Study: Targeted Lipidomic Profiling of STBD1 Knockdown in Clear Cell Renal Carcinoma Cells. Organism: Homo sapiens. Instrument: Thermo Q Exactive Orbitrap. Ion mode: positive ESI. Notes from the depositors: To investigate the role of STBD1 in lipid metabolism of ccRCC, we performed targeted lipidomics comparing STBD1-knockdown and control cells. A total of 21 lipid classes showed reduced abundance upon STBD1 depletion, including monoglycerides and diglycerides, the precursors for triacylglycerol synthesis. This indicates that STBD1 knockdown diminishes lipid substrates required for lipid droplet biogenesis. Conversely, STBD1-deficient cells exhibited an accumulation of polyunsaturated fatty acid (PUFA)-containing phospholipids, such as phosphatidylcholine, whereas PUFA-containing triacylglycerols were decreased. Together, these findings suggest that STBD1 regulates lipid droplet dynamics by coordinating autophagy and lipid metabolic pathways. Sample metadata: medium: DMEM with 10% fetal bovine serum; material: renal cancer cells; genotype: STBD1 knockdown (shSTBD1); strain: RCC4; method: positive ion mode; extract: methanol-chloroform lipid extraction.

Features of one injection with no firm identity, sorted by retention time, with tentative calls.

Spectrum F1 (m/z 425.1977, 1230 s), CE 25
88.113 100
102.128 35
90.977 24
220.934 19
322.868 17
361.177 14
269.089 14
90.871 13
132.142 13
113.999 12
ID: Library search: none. No formula scored well. Low-mass fragments fit 102.128 C6H16N+, 88.113 C5H14N+.

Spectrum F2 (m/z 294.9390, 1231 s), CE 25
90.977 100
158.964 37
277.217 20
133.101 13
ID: Reads as inorganic or metal-containing ion. The spectrum may be mixed.

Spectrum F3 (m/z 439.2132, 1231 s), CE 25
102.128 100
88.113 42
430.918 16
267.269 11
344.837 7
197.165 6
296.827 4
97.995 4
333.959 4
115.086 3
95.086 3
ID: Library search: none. No formula scored well. Low-mass fragments fit 102.128 C6H16N+, 88.113 C5H14N+.

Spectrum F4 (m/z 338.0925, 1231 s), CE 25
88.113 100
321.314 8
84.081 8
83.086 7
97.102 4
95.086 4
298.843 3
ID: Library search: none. No formula scored well. Low-mass fragments fit 88.113 C5H14N+, 84.081 C5H10N+, 83.086 C6H11+.

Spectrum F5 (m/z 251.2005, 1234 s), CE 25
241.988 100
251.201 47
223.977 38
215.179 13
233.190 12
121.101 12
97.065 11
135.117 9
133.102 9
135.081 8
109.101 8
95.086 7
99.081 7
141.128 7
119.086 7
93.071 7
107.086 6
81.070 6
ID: Ion formula C16H27O2+; adduct and structure open.

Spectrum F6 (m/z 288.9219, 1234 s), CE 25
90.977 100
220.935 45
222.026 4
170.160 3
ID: Reads as inorganic or metal-containing ion.

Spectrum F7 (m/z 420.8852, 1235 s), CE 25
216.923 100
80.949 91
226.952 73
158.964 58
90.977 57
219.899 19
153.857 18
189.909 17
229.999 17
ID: Reads as inorganic or metal-containing ion.

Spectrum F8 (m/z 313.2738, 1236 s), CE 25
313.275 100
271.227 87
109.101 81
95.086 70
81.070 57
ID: Ion formula C19H37O3+; adduct and structure open.
Assigned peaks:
  313.275 = precursor
  109.101 = C8H13+
  95.086 = C7H11+
  81.070 = C6H9+
